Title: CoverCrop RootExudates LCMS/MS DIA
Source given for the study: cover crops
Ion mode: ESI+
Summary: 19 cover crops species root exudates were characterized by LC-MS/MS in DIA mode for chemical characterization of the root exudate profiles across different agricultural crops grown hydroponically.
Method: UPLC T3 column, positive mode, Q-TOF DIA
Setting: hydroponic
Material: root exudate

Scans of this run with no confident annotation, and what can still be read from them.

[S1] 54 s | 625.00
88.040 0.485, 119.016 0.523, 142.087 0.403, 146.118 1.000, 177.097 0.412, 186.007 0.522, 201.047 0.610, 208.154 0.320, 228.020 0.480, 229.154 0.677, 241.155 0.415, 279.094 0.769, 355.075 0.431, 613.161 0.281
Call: Reads as inorganic or metal-containing ion. This scan alone may not settle the call.

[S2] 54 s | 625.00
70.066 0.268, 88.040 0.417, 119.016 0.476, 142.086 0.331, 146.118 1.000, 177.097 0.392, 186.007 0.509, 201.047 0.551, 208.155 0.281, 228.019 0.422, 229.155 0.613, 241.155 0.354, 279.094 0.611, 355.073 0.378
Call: Reads as inorganic or metal-containing ion. This scan alone may not settle the call.

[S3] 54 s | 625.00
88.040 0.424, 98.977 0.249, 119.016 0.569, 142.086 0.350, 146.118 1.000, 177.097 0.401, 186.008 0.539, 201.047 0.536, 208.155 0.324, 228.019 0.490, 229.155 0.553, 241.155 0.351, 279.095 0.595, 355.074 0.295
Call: Reads as inorganic or metal-containing ion. This scan alone may not settle the call.

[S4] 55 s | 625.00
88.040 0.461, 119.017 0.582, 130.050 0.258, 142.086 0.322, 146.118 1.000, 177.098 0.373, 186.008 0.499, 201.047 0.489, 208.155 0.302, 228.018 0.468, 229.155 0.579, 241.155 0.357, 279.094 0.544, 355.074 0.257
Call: Reads as inorganic or metal-containing ion. This scan alone may not settle the call.

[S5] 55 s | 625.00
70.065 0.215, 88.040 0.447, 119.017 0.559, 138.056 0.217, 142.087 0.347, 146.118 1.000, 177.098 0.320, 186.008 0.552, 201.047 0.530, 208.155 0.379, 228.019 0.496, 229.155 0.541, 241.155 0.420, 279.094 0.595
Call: Reads as inorganic or metal-containing ion. This scan alone may not settle the call.

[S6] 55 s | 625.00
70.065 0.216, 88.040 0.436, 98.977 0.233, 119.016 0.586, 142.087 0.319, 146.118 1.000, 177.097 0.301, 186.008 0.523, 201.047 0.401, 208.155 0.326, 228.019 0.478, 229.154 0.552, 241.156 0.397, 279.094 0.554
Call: Reads as inorganic or metal-containing ion. This scan alone may not settle the call.

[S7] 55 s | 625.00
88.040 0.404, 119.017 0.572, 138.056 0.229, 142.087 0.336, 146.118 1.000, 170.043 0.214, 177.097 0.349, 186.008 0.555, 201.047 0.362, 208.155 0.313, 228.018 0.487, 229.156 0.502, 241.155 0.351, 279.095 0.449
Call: Reads as inorganic or metal-containing ion. This scan alone may not settle the call.

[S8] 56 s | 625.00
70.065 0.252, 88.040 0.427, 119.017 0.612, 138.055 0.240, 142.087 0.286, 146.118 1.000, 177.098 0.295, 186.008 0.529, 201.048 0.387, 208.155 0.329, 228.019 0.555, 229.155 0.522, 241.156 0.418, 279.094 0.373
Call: Reads as inorganic or metal-containing ion. This scan alone may not settle the call.

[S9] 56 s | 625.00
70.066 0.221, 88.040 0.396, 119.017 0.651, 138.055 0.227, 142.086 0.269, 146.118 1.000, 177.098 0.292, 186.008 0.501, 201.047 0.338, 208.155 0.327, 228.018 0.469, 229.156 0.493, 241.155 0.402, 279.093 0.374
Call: Reads as inorganic or metal-containing ion. This scan alone may not settle the call.

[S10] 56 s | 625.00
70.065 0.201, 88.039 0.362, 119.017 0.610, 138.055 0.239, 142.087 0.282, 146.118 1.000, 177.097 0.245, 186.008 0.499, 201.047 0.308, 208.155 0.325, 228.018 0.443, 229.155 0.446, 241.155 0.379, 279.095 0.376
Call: Reads as inorganic or metal-containing ion. This scan alone may not settle the call.

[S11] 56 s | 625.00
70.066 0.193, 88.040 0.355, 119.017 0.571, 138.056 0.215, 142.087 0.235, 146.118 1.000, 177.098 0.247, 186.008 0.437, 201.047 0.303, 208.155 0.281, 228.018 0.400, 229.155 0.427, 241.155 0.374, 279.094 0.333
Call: Reads as inorganic or metal-containing ion. This scan alone may not settle the call.

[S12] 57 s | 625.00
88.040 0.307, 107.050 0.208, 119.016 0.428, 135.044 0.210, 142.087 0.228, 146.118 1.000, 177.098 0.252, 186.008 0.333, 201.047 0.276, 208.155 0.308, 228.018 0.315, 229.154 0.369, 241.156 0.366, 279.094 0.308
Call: Reads as inorganic or metal-containing ion. This scan alone may not settle the call.

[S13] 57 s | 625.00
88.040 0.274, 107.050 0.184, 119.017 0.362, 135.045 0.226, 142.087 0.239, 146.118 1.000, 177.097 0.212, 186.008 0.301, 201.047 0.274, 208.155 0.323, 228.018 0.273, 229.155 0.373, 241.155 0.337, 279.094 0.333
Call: Reads as inorganic or metal-containing ion. This scan alone may not settle the call.

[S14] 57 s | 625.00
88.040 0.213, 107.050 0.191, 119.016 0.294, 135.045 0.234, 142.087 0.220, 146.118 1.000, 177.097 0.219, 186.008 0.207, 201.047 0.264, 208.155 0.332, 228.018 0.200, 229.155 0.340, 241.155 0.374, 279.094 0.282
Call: Reads as inorganic or metal-containing ion. This scan alone may not settle the call.

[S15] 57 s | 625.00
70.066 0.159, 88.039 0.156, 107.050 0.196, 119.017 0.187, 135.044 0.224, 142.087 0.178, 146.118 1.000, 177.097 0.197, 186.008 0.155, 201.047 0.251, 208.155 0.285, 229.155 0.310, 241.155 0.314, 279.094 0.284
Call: Reads as inorganic or metal-containing ion. This scan alone may not settle the call.

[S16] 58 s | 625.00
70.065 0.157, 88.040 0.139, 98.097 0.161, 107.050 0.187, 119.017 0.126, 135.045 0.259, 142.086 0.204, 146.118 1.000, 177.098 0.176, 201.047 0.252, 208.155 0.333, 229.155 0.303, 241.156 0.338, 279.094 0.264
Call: Reads as inorganic or metal-containing ion. This scan alone may not settle the call.

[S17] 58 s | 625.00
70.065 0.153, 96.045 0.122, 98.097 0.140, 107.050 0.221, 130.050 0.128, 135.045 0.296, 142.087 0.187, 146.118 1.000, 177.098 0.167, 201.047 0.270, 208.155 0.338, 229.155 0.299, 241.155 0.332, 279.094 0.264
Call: Reads as inorganic or metal-containing ion. This scan alone may not settle the call.

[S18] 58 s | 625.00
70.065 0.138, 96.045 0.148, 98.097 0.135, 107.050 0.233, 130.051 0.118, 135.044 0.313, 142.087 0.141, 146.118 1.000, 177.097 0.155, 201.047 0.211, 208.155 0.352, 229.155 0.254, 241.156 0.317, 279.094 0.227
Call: Reads as inorganic or metal-containing ion. This scan alone may not settle the call.

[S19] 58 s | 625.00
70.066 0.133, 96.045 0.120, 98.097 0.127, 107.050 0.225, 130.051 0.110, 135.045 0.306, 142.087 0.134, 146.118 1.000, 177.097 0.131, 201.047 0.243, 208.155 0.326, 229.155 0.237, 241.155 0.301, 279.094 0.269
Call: Reads as inorganic or metal-containing ion. This scan alone may not settle the call.

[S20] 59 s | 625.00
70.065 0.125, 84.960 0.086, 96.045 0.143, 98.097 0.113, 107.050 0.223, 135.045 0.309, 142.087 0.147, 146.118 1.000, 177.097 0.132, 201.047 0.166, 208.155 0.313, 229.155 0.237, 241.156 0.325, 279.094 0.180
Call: Reads as inorganic or metal-containing ion. This scan alone may not settle the call.

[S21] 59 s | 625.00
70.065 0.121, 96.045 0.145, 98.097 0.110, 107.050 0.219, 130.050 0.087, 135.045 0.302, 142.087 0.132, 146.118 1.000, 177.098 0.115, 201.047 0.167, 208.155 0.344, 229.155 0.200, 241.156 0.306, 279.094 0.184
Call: Reads as inorganic or metal-containing ion. This scan alone may not settle the call.

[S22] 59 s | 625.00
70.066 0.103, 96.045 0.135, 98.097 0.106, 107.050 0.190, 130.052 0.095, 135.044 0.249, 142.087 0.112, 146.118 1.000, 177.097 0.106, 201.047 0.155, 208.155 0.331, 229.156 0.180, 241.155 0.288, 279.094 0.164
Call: Reads as inorganic or metal-containing ion. This scan alone may not settle the call.

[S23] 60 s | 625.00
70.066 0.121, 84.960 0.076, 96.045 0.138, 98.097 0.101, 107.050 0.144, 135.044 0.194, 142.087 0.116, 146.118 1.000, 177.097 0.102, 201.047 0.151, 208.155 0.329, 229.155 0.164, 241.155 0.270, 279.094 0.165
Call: Reads as inorganic or metal-containing ion. This scan alone may not settle the call.

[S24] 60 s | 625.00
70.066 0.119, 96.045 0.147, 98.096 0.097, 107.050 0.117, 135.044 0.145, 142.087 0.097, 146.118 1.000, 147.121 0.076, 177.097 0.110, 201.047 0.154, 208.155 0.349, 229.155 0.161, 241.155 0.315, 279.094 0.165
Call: Reads as inorganic or metal-containing ion. This scan alone may not settle the call.

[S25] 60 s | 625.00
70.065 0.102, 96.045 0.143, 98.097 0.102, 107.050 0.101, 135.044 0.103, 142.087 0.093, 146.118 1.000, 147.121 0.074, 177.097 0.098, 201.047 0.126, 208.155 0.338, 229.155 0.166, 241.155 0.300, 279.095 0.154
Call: Reads as inorganic or metal-containing ion. This scan alone may not settle the call.

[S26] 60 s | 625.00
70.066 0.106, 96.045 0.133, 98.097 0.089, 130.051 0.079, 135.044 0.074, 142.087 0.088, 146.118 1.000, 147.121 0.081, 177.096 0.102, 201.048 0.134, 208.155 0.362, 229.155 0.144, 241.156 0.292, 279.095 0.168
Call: Reads as inorganic or metal-containing ion. This scan alone may not settle the call.

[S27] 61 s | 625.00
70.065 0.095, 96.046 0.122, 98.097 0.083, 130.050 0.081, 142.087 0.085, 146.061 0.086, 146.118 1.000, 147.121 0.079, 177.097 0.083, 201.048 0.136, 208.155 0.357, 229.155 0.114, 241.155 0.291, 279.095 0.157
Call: Reads as inorganic or metal-containing ion. This scan alone may not settle the call.

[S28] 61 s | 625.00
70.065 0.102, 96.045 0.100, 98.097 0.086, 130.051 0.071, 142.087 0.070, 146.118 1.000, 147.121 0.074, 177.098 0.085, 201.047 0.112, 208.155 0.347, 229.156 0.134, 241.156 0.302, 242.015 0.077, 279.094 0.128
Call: Reads as inorganic or metal-containing ion. This scan alone may not settle the call.

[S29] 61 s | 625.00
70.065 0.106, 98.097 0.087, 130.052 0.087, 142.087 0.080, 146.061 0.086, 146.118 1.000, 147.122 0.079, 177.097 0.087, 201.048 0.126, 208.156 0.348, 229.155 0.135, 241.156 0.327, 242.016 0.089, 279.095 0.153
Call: Reads as inorganic or metal-containing ion. This scan alone may not settle the call.
